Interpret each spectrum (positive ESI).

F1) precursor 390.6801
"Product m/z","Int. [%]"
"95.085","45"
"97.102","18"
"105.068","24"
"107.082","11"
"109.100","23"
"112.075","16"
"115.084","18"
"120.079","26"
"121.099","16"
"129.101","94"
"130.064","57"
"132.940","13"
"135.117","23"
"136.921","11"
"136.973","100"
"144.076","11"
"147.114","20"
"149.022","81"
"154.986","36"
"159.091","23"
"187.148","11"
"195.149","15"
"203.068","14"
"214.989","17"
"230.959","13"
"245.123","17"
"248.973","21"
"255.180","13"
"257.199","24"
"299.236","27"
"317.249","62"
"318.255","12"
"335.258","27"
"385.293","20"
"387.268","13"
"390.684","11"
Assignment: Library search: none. No formula scored well. Fragments with one fitting formula: 135.117 C10H15+, 97.102 C7H13+. Retention time: 7.8 min.

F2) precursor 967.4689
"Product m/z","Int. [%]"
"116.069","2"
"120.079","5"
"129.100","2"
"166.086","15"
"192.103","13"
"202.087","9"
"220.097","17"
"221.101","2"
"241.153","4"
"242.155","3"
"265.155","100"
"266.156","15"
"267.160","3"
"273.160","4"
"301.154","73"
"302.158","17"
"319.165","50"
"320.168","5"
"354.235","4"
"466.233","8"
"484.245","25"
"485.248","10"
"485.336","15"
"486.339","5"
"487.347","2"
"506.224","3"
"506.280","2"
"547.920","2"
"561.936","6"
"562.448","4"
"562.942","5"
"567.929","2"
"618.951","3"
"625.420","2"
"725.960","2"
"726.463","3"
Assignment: Ion formula probably C52H67N6O12+. Another ion of the same compound would help confirm this. Confidence 0.53. Retention time: 7.0 min.
Fragment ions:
- 220.097 = C12H14NO3+
- 202.087 = C12H12NO2+
- 192.103 = C11H14NO2+
- 166.086 = C9H12NO2+
- 120.079 = C8H10N+

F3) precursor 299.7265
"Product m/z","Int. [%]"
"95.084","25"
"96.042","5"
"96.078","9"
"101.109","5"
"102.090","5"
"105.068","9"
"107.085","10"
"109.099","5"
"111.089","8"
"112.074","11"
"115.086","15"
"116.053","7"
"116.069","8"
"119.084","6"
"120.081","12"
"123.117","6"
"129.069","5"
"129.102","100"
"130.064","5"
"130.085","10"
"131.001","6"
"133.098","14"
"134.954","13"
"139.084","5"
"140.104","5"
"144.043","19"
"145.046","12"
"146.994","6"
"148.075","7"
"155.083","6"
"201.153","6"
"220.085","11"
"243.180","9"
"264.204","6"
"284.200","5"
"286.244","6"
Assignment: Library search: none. No formula scored well. Retention time: 7.6 min.

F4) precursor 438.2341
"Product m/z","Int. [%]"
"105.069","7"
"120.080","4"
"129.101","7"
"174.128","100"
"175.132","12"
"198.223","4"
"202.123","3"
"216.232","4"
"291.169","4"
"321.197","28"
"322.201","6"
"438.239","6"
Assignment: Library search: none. Tentative formulas, best first: C25H32N3O4+ 0.11. Retention time: 8.1 min.

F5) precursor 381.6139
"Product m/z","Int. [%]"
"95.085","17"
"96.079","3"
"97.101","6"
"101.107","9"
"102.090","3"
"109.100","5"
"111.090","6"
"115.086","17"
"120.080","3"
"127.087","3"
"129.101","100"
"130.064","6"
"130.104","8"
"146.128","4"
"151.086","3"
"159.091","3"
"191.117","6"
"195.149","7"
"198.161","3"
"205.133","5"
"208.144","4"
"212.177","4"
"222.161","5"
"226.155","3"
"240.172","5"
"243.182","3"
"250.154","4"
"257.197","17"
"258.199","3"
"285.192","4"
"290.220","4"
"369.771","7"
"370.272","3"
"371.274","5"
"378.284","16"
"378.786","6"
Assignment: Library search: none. No formula scored well. Fragments with one fitting formula: 115.086 C5H11N2O+, 101.107 C5H13N2+, 97.101 C7H13+. Retention time: 7.4 min.

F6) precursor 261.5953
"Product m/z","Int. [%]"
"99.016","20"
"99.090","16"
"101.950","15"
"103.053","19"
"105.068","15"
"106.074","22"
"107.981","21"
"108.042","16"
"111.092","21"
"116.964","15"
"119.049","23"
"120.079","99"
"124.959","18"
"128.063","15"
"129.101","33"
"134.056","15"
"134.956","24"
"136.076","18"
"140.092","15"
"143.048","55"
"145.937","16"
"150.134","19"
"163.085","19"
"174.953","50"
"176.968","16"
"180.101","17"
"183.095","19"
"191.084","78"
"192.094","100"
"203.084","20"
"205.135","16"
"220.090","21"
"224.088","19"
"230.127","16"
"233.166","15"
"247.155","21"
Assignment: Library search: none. No formula scored well. Retention time: 7.1 min.

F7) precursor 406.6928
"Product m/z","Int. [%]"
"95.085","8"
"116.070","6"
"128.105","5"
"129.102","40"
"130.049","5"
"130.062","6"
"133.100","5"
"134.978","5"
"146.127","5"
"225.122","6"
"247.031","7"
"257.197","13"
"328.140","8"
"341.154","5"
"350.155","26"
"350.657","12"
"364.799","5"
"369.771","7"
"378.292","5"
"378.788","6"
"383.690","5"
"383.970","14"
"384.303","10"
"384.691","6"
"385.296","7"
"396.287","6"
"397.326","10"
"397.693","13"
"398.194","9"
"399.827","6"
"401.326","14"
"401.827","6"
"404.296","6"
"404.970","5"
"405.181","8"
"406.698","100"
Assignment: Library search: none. No formula scored well. Fragments with one fitting formula: 146.127 C6H16N3O+, 116.070 C5H10NO2+. Retention time: 7.5 min.

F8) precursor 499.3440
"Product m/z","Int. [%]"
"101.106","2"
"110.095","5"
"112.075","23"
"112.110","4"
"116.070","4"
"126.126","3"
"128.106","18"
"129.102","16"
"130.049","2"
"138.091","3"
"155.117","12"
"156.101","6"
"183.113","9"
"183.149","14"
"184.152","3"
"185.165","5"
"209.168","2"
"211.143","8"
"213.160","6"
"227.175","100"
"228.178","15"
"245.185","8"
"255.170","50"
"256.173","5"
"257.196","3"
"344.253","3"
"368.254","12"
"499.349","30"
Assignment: Ion formula probably C25H47N4O6+. Confidence 0.65. Retention time: 7.3 min.
Fragment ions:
- 499.349 = C25H47N4O6+ (precursor)
- 245.185 = C12H25N2O3+
- 227.175 = C12H23N2O2+
- 213.160 = C11H21N2O2+
- 211.143 = C11H19N2O2+
- 185.165 = C10H21N2O+
- 183.149 = C10H19N2O+
- 183.113 = C9H15N2O2+
- 156.101 = C8H14NO2+
- 155.117 = C8H15N2O+
- 128.106 = C7H14NO+
- 116.070 = C5H10NO2+
- 112.075 = C6H10NO+
- 110.095 = C7H12N+

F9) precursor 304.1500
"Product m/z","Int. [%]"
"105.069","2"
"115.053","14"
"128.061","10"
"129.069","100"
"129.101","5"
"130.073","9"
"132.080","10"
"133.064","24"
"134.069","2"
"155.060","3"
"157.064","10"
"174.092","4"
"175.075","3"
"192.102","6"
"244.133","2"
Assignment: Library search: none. No formula scored well. Retention time: 7.1 min.

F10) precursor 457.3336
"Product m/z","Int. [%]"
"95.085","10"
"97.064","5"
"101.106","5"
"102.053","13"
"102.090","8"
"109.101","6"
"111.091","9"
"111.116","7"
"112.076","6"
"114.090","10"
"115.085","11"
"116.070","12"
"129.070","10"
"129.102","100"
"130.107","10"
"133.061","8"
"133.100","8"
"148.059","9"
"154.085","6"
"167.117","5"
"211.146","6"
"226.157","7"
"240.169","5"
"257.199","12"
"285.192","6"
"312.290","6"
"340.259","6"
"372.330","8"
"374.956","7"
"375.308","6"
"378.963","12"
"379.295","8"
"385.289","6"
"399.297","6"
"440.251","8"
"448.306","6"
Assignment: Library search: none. No formula scored well. Fragments with one fitting formula: 116.070 C5H10NO2+, 115.085 C5H11N2O+, 111.116 C8H15+, 109.101 C8H13+, 102.053 C4H8NO2+, 101.106 C5H13N2+. Retention time: 7.2 min.

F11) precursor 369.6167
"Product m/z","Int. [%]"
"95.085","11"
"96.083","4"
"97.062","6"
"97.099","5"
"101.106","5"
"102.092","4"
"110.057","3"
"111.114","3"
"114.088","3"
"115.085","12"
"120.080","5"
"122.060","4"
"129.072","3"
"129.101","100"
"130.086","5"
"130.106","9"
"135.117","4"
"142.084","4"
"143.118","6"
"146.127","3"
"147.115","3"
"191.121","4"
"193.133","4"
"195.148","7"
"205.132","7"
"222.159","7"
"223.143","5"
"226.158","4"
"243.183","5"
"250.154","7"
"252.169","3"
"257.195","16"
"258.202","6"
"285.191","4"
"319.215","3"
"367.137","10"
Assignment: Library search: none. No formula scored well. Fragments with one fitting formula: 115.085 C5H11N2O+, 101.106 C5H13N2+, 95.085 C7H11+. Retention time: 7.3 min.

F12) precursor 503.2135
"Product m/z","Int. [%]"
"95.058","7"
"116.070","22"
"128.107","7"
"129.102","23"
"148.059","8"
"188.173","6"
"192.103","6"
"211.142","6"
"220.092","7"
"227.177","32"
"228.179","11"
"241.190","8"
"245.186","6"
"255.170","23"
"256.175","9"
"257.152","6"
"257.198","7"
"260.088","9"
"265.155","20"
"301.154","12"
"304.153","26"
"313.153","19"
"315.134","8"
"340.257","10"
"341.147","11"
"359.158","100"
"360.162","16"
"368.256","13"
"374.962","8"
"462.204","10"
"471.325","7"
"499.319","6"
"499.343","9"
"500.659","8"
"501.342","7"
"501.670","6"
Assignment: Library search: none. No formula scored well. Fragments with one fitting formula: 116.070 C5H10NO2+. Retention time: 7.1 min.

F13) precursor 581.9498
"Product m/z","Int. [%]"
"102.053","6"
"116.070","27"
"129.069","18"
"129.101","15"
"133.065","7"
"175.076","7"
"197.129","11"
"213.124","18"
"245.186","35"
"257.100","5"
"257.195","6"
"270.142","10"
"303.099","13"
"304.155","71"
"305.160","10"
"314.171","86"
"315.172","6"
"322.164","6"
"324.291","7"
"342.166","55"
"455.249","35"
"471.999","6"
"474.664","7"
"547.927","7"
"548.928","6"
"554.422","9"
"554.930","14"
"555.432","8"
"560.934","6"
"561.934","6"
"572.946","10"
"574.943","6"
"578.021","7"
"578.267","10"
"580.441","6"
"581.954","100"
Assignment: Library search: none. No formula scored well. Fragments with one fitting formula: 116.070 C5H10NO2+, 102.053 C4H8NO2+. Retention time: 7.2 min.

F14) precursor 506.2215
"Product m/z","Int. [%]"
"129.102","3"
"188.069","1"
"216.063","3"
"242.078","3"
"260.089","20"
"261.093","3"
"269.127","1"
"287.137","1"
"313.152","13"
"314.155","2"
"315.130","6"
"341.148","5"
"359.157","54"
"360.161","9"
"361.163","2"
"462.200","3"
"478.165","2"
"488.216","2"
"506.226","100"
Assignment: Likely formula C26H33N3O6 ([M+Na]+, ion C26H33N3NaO6+). Another ion of the same compound would help confirm this. Confidence 0.88. Retention time: 7.0 min.

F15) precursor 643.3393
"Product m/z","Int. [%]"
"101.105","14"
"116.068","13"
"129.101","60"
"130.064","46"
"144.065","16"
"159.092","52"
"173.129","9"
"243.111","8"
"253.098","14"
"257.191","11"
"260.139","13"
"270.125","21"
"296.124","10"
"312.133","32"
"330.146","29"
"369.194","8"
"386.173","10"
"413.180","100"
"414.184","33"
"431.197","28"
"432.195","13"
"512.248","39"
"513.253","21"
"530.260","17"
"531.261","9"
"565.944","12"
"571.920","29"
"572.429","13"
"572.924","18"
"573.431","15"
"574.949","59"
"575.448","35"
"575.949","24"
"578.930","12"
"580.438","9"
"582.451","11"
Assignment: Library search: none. No formula scored well. Fragments with one fitting formula: 116.068 C5H10NO2+, 101.105 C5H13N2+. Retention time: 7.5 min.

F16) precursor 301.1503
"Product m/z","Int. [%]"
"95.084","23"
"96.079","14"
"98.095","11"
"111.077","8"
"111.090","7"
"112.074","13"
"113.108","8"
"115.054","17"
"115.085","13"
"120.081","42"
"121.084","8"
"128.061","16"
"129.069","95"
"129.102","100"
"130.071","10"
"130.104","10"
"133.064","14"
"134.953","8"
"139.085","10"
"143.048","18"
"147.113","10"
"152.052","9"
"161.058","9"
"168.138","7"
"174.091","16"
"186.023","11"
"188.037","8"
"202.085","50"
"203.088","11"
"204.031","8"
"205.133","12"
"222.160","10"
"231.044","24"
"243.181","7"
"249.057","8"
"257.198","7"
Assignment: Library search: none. Tentative formulas, best first: C17H21N2O3+ 0.08. Fragments with one fitting formula: 115.085 C5H11N2O+, 113.108 C6H13N2+, 98.095 C6H12N+. Retention time: 7.0 min.

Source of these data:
Source: Photorhabdus or Xenorhabdus
Mass spectrometer: impact
Preparation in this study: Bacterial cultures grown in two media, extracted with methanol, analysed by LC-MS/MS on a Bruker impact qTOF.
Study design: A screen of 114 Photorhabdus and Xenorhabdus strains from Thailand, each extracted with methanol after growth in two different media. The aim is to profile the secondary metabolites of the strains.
Extract: methanol
Method: Bruker impact qTOF LC-MS/MS
Material: bacterial culture extract
Study: PhotoXeno Thai screen
Accession: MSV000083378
